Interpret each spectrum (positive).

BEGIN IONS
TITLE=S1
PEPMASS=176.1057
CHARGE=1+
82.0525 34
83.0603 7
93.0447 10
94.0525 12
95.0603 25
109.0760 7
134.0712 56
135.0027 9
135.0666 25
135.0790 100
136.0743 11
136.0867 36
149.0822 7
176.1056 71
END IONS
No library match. No confident formula. Low-mass fragments fit 149.0822 C7H9N4+, 136.0867 C7H10N3+, 135.0666 C6H7N4+, 134.0712 C7H8N3+, 109.0760 C6H9N2+. Elutes at 11.5 min.

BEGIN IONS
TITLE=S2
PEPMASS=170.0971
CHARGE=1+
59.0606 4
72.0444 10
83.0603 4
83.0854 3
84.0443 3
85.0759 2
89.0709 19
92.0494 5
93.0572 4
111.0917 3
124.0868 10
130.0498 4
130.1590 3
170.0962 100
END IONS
Ion formula probably C12H12N+. Elutes at 11.5 min.

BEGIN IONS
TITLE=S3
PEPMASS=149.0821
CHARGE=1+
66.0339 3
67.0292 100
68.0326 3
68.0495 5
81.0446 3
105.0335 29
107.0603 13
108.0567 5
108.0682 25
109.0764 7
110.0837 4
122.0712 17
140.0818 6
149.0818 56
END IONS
C7H9N4+; most likely C7H8N4 as [M+H]+. No structure assigned. Elutes at 11.1 min.
Ranked candidates for C7H8N4 [M+H]+: (4,6-Dimethylpyrimidin-2-yl)cyanamide, Cc1cc(C)nc(NC#N)n1 (9%); (2,6-dimethylpyrimidin-4-yl)cyanamide, Cc1cc(NC#N)nc(C)n1 (9%); 5,7-dimethyl-[1,2,4]triazolo[1,5-a]pyrimidine, Cc1cc(C)n2ncnc2n1 (6%); something else (76%)
Annotated peaks: m/z 149.0818 C7H9N4+ precursor; m/z 122.0712 C6H8N3+ (HCN lost); m/z 109.0764 C6H9N2+ (CN2 lost); m/z 108.0682 C6H8N2+•; m/z 107.0603 C6H7N2+ (CH2N2 lost); m/z 68.0495 C4H6N+ (C3H3N3 lost); m/z 67.0292 C3H3N2+ (C4H6N2 lost)

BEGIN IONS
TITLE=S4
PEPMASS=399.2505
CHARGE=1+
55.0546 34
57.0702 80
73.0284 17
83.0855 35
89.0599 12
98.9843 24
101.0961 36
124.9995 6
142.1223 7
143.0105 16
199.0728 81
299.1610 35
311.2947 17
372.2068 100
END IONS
C18H39O7P, seen as [M+H]+; assigned to Tri(butoxyethyl)phosphate, CCCCOCCOP(=O)(OCCOCCCC)OCCOCCCC. Elutes at 11.5 min.
Ranked candidates for C18H39O7P [M+H]+: Tri(butoxyethyl)phosphate, CCCCOCCOP(=O)(OCCOCCCC)OCCOCCCC (94%); something else (6%)
Annotated peaks: m/z 299.1610 C12H28O6P+ from *OP(=O)(OCCOCCCC)OCCOCCCC; m/z 199.0728 C6H16O5P+; m/z 143.0105 C2H8O5P+; m/z 124.9995 C2H6O4P+; m/z 101.0961 C6H13O+ from *CCOCCCC; m/z 98.9843 H4O4P+; m/z 89.0599 C4H9O2+; m/z 83.0855 C6H11+; m/z 73.0284 C3H5O2+; m/z 57.0702 C4H9+ from *CCCC; m/z 55.0546 C4H7+

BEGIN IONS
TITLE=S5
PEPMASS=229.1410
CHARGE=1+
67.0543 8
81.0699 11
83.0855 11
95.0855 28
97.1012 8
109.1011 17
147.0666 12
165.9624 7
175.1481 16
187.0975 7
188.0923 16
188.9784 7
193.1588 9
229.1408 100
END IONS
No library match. No confident formula. Elutes at 11.5 min.

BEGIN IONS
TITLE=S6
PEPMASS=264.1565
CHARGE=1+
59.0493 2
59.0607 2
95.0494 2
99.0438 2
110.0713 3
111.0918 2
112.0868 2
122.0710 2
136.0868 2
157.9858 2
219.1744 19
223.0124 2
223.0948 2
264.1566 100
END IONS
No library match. No confident formula. Low-mass fragments fit 112.0868 C5H10N3+, 111.0918 C6H11N2+, 99.0438 C5H7O2+, 95.0494 C6H7O+, 59.0607 C2H7N2+, 59.0493 C3H7O+. Elutes at 11.5 min.

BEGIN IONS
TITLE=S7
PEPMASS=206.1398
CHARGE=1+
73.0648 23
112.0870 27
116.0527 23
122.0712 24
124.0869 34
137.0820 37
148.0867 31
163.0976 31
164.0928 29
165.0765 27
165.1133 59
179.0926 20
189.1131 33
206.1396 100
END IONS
Ion formula probably C10H16N5+. Elutes at 11.1 min.
Annotated peaks: m/z 206.1396 C10H16N5+ precursor; m/z 189.1131 C10H13N4+ (NH3 lost); m/z 165.1133 C8H13N4+ (C2H3N lost); m/z 164.0928 C7H10N5+ (C3H6 lost); m/z 163.0976 C8H11N4+ (C2H5N lost); m/z 148.0867 C8H10N3+ (C2H6N2 lost); m/z 137.0820 C6H9N4+ (C4H7N lost); m/z 124.0869 C6H10N3+ (C4H6N2 lost); m/z 122.0712 C6H8N3+ (C4H8N2 lost); m/z 112.0870 C5H10N3+ (C5H6N2 lost)

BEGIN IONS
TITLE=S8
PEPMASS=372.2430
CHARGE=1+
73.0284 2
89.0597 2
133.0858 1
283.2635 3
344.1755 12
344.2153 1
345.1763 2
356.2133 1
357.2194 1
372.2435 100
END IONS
Ion formula probably C25H30N3+. Elutes at 11.1 min.

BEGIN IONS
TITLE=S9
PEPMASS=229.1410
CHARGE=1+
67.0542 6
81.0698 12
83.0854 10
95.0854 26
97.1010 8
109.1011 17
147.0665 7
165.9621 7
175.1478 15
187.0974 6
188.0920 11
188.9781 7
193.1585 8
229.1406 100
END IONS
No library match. No confident formula. Elutes at 11.2 min.

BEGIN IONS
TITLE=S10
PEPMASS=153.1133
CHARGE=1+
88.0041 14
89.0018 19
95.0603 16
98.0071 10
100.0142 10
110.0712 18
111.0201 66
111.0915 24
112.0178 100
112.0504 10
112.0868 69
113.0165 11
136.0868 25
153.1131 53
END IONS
Ion formula C7H13N4+; adduct and structure open. Elutes at 11.3 min.

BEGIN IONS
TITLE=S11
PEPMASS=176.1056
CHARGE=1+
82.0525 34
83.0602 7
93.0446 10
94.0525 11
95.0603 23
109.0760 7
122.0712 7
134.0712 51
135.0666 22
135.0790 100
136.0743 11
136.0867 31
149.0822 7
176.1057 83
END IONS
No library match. No confident formula. Low-mass fragments fit 149.0822 C7H9N4+, 136.0867 C7H10N3+, 135.0666 C6H7N4+, 134.0712 C7H8N3+, 122.0712 C6H8N3+, 109.0760 C6H9N2+. Elutes at 11.4 min.

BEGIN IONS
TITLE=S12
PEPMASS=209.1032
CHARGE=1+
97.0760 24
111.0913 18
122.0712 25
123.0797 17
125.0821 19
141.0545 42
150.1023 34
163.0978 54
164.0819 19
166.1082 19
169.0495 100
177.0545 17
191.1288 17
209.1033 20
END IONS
Ion formula probably C9H13N4O2+. This scan alone may not settle the call. Elutes at 11.5 min.
Annotated peaks: m/z 209.1033 C9H13N4O2+ precursor; m/z 164.0819 C8H10N3O+ (CH3NO lost); m/z 163.0978 C8H11N4+ (CH2O2 lost); m/z 150.1023 C8H12N3+ (CHNO2 lost); m/z 125.0821 C5H9N4+ (C4H4O2 lost); m/z 122.0712 C6H8N3+ (C3H5NO2 lost); m/z 111.0913 C6H11N2+ (C3H2N2O2 lost); m/z 97.0760 C5H9N2+ (C4H4N2O2 lost)

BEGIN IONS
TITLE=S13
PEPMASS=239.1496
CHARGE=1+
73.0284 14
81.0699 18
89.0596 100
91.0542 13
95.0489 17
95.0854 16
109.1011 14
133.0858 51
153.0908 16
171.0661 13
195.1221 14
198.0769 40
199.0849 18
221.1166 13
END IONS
[M+H]+ of C10H22O6; a weak lead is pentaethylene glycol, OCCOCCOCCOCCOCCO or something close to it. This scan alone may not settle the call. Elutes at 11.2 min.
Ranked candidates for C10H22O6 [M+H]+: pentaethylene glycol, OCCOCCOCCOCCOCCO (37%); something else (63%)
Annotated peaks: m/z 195.1221 C8H19O5+ (C2H4O lost); m/z 153.0908 C9H13O2+ (CH10O4 lost); m/z 133.0858 C6H13O3+ (C4H10O3 lost); m/z 109.1011 C8H13+ (C2H10O6 lost); m/z 95.0854 C7H11+ (C3H12O6 lost); m/z 95.0489 C6H7O+ (C4H16O5 lost); m/z 91.0542 C7H7+ (C3H16O6 lost); m/z 89.0596 C4H9O2+ (C6H14O4 lost); m/z 81.0699 C6H9+ (C4H14O6 lost); m/z 73.0284 C3H5O2+ (C7H18O4 lost)

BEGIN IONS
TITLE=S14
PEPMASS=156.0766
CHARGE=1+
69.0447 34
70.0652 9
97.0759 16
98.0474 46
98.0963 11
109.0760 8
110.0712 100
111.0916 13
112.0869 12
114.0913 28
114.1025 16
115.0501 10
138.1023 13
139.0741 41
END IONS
Likely histidine, NC(Cc1c[nH]cn1)C(=O)O (C6H9N3O2, [M+H]+). Elutes at 11.3 min.
Ranked candidates for C6H9N3O2 [M+H]+: histidine, NC(Cc1c[nH]cn1)C(=O)O (75%); something else (25%)
Annotated peaks: m/z 139.0741 C6H9N3O+•; m/z 115.0501 C4H7N2O2+ (C2H3N lost); m/z 112.0869 C5H10N3+ (CO2 lost); m/z 110.0712 C5H8N3+ histidine immonium; m/z 97.0759 C5H9N2+ (CHNO2 lost); m/z 70.0652 C4H8N+ (C2H2N2O2 lost); m/z 69.0447 C3H5N2+ (C3H5NO2 lost)

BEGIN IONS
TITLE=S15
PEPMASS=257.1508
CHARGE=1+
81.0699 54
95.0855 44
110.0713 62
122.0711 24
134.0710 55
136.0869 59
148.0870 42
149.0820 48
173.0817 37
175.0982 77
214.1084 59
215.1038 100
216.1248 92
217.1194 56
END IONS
Ion formula probably C13H17N6+. This ion alone may not settle the call. Elutes at 11.4 min.
Annotated peaks: m/z 217.1194 C10H13N6+ (C3H4 lost); m/z 216.1248 C11H14N5+ (C2H3N lost); m/z 215.1038 C10H11N6+ (C3H6 lost); m/z 214.1084 C11H12N5+ (C2H5N lost); m/z 175.0982 C9H11N4+ (C4H6N2 lost); m/z 173.0817 C9H9N4+ (C4H8N2 lost); m/z 149.0820 C7H9N4+ (C6H8N2 lost); m/z 148.0870 C8H10N3+ (C5H7N3 lost); m/z 136.0869 C7H10N3+ (C6H7N3 lost); m/z 134.0710 C7H8N3+ (C6H9N3 lost); m/z 122.0711 C6H8N3+ (C7H9N3 lost); m/z 110.0713 C5H8N3+ (C8H9N3 lost); m/z 95.0855 C7H11+ (C6H6N6 lost); m/z 81.0699 C6H9+ (C7H8N6 lost)

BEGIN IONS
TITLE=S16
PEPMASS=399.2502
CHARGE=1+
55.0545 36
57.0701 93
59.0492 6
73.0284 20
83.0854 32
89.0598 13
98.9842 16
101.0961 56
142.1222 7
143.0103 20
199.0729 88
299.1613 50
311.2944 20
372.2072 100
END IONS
C18H39O7P, seen as [M+H]+; assigned to Tri(butoxyethyl)phosphate, CCCCOCCOP(=O)(OCCOCCCC)OCCOCCCC. Class: Organic phosphoric acids and derivatives. Elutes at 11.3 min.
Ranked candidates for C18H39O7P [M+H]+: Tri(butoxyethyl)phosphate, CCCCOCCOP(=O)(OCCOCCCC)OCCOCCCC (94%); something else (6%)
Annotated peaks: m/z 299.1613 C12H28O6P+ from *OP(=O)(OCCOCCCC)OCCOCCCC; m/z 199.0729 C6H16O5P+; m/z 143.0103 C2H8O5P+; m/z 101.0961 C6H13O+ from *CCOCCCC; m/z 98.9842 H4O4P+; m/z 89.0598 C4H9O2+; m/z 83.0854 C6H11+; m/z 73.0284 C3H5O2+; m/z 59.0492 C3H7O+; m/z 57.0701 C4H9+ from *CCCC; m/z 55.0545 C4H7+

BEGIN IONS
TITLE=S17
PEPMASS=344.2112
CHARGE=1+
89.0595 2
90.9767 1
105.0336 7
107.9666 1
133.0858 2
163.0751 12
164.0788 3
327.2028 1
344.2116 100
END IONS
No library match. No confident formula. Low-mass fragments fit 133.0858 C6H13O3+, 89.0595 C4H9O2+. Commonly read as 133.0858 (polyethylene glycol unit), 89.0595 (polyethylene glycol unit), though other structures fit. Elutes at 11.3 min.

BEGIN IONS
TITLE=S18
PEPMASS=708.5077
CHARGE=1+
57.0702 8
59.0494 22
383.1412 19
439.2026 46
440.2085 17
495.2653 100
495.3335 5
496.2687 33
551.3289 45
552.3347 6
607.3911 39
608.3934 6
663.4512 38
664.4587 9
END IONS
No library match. No confident formula. Neutral losses: C2H7N to 663.4512. Low-mass fragments fit 59.0494 C3H7O+, 57.0702 C4H9+. Elutes at 11.5 min.

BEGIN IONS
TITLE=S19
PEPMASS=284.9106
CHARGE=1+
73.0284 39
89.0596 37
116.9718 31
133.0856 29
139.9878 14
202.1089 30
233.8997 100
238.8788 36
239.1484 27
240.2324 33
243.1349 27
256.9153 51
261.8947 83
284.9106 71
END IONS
Reads as inorganic or metal-containing ion. Elutes at 11.2 min.

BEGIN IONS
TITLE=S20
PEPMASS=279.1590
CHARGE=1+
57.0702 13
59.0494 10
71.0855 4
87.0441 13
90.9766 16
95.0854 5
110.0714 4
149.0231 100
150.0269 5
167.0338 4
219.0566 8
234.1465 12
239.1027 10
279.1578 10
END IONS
C16H23O4+; most likely C16H22O4 as [M+H]+. No structure assigned. Class: Benzene and substituted derivatives. Elutes at 11.1 min.
Ranked candidates for C16H22O4 [M+H]+: Dibutyl phthalate, CCCCOC(=O)c1ccccc1C(=O)OCCCC (20%); MEHP, CCCCC(CC)COC(=O)c1ccccc1C(=O)O (11%); Diisobutyl phthalate, CC(C)COC(=O)c1ccccc1C(=O)OCC(C)C (10%); Octyl hydrogen phthalate, CCCCCCCCOC(=O)c1ccccc1C(=O)O (4%); something else (55%)
Annotated peaks: m/z 279.1578 C16H23O4+ precursor; m/z 167.0338 C8H7O4+ (C8H16 lost); m/z 149.0231 C8H5O3+ (C8H18O lost); m/z 95.0854 C7H11+ (C9H12O4 lost); m/z 87.0441 C4H7O2+ (C12H16O2 lost); m/z 71.0855 C5H11+; m/z 59.0494 C3H7O+; m/z 57.0702 C4H9+

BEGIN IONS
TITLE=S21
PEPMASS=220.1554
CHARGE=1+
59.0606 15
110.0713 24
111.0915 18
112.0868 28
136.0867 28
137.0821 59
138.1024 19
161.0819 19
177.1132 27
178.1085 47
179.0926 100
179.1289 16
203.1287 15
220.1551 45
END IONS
Ion formula probably C11H18N5+. Elutes at 11.0 min.
Annotated peaks: m/z 220.1551 C11H18N5+ precursor; m/z 203.1287 C11H15N4+ (NH3 lost); m/z 179.1289 C9H15N4+ (C2H3N lost); m/z 178.1085 C8H12N5+ (C3H6 lost); m/z 161.0819 C8H9N4+ (C3H9N lost); m/z 138.1024 C7H12N3+ (C4H6N2 lost); m/z 137.0821 C6H9N4+ (C5H9N lost); m/z 136.0867 C7H10N3+ (C4H8N2 lost); m/z 112.0868 C5H10N3+ (C6H8N2 lost); m/z 111.0915 C6H11N2+ (C5H7N3 lost); m/z 110.0713 C5H8N3+ (C6H10N2 lost); m/z 59.0606 C2H7N2+ (C9H11N3 lost)

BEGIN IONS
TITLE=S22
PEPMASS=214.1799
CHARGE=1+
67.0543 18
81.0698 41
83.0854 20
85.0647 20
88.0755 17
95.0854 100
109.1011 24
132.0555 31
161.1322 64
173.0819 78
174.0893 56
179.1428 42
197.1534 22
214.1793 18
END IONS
C12H24NO2+; most likely C12H20O2 as [M+NH4]+. No structure assigned. Elutes at 11.2 min.
Annotated peaks: m/z 214.1793 C12H24NO2+ precursor; m/z 197.1534 C12H21O2+ (NH3 lost); m/z 179.1428 C12H19O+ (H2O + NH3 lost); m/z 161.1322 C12H17+ (2 H2O + NH3 lost); m/z 109.1011 C8H13+ (C4H11NO2 lost); m/z 95.0854 C7H11+ (C5H13NO2 lost); m/z 85.0647 C5H9O+ (C7H15NO lost); m/z 83.0854 C6H11+ (C6H13NO2 lost); m/z 81.0698 C6H9+ (C6H15NO2 lost); m/z 67.0543 C5H7+ (C7H17NO2 lost)

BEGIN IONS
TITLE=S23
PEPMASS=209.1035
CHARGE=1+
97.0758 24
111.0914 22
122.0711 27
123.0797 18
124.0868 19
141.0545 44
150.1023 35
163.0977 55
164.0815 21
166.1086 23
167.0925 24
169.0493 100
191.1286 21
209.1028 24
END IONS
C9H13N4O2+; most likely C9H12N4O2 as [M+H]+. No structure assigned. This scan alone may not settle the call. Elutes at 11.0 min.
Annotated peaks: m/z 209.1028 C9H13N4O2+ precursor; m/z 167.0925 C7H11N4O+ (C2H2O lost); m/z 164.0815 C8H10N3O+ (CH3NO lost); m/z 163.0977 C8H11N4+ (CH2O2 lost); m/z 150.1023 C8H12N3+ (CHNO2 lost); m/z 124.0868 C6H10N3+ (C3H3NO2 lost); m/z 122.0711 C6H8N3+ (C3H5NO2 lost); m/z 111.0914 C6H11N2+ (C3H2N2O2 lost); m/z 97.0758 C5H9N2+ (C4H4N2O2 lost)

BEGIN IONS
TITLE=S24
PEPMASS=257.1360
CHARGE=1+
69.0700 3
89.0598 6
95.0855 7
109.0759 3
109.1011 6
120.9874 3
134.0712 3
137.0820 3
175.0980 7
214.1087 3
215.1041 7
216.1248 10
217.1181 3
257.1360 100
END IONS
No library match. No confident formula. Low-mass fragments fit 137.0820 C6H9N4+, 134.0712 C7H8N3+, 109.0759 C6H9N2+, 95.0855 C7H11+, 89.0598 C4H9O2+, 69.0700 C5H9+. Commonly read as 89.0598 (polyethylene glycol unit), though other structures fit. Elutes at 11.3 min.

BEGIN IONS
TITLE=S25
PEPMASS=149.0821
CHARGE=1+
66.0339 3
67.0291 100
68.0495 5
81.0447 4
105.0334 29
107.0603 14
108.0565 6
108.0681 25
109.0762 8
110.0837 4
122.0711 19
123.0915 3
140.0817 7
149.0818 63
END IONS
C7H9N4+; most likely C7H8N4 as [M+H]+. No structure assigned. Elutes at 11.4 min.
Ranked candidates for C7H8N4 [M+H]+: (4,6-Dimethylpyrimidin-2-yl)cyanamide, Cc1cc(C)nc(NC#N)n1 (9%); (2,6-dimethylpyrimidin-4-yl)cyanamide, Cc1cc(NC#N)nc(C)n1 (9%); 5,7-dimethyl-[1,2,4]triazolo[1,5-a]pyrimidine, Cc1cc(C)n2ncnc2n1 (6%); something else (76%)
Annotated peaks: m/z 149.0818 C7H9N4+ precursor; m/z 122.0711 C6H8N3+ (HCN lost); m/z 109.0762 C6H9N2+ (CN2 lost); m/z 108.0681 C6H8N2+•; m/z 108.0565 C5H6N3+ (C2H3N lost); m/z 107.0603 C6H7N2+ (CH2N2 lost); m/z 68.0495 C4H6N+ (C3H3N3 lost); m/z 67.0291 C3H3N2+ (C4H6N2 lost)

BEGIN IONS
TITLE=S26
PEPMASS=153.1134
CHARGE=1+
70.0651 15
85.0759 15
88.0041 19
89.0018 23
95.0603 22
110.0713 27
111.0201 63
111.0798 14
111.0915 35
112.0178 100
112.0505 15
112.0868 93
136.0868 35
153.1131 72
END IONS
Ion formula C7H13N4+; adduct and structure open. This scan alone may not settle the call. Elutes at 11.1 min.
Annotated peaks: m/z 153.1131 C7H13N4+ precursor; m/z 136.0868 C7H10N3+ (NH3 lost); m/z 112.0868 C5H10N3+ (C2H3N lost); m/z 111.0915 C6H11N2+ (CH2N2 lost); m/z 110.0713 C5H8N3+ (C2H5N lost); m/z 95.0603 C5H7N2+ (C2H6N2 lost); m/z 85.0759 C4H9N2+ (C3H4N2 lost); m/z 70.0651 C4H8N+ (C3H5N3 lost)

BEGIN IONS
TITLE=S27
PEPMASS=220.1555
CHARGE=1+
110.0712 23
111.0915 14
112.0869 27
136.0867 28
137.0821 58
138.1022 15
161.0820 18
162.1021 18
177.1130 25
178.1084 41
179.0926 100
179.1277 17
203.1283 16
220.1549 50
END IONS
Ion formula probably C11H18N5+. Elutes at 11.4 min.
Annotated peaks: m/z 220.1549 C11H18N5+ precursor; m/z 203.1283 C11H15N4+ (NH3 lost); m/z 178.1084 C8H12N5+ (C3H6 lost); m/z 162.1021 C9H12N3+ (C2H6N2 lost); m/z 161.0820 C8H9N4+ (C3H9N lost); m/z 138.1022 C7H12N3+ (C4H6N2 lost); m/z 137.0821 C6H9N4+ (C5H9N lost); m/z 136.0867 C7H10N3+ (C4H8N2 lost); m/z 112.0869 C5H10N3+ (C6H8N2 lost); m/z 111.0915 C6H11N2+ (C5H7N3 lost); m/z 110.0712 C5H8N3+ (C6H10N2 lost)

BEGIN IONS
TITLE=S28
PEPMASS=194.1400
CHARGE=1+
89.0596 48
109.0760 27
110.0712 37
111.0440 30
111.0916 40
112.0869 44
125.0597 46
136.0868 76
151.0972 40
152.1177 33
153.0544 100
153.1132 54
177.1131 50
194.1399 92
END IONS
Ion formula probably C9H16N5+. Elutes at 11.3 min.
Annotated peaks: m/z 194.1399 C9H16N5+ precursor; m/z 153.1132 C7H13N4+ (C2H3N lost); m/z 152.1177 C8H14N3+ (CH2N2 lost); m/z 151.0972 C7H11N4+ (C2H5N lost); m/z 136.0868 C7H10N3+ (C2H6N2 lost); m/z 112.0869 C5H10N3+ (C4H6N2 lost); m/z 111.0916 C6H11N2+ (C3H5N3 lost); m/z 110.0712 C5H8N3+ (C4H8N2 lost); m/z 109.0760 C6H9N2+ (C3H7N3 lost)

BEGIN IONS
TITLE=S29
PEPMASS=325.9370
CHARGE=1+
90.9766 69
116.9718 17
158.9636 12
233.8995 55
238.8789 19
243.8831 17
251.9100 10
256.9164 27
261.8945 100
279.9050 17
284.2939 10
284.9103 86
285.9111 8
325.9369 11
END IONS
Reads as inorganic or metal-containing ion. Elutes at 11.3 min.

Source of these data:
Source given for the study: built environment
MS platform: Q Exactive
This injection: surface location: floor_Office; setting: research building; extract: 50% ethanol; material: linoleum surface swab; method: C18 positive ESI Q Exactive Plus
Dataset: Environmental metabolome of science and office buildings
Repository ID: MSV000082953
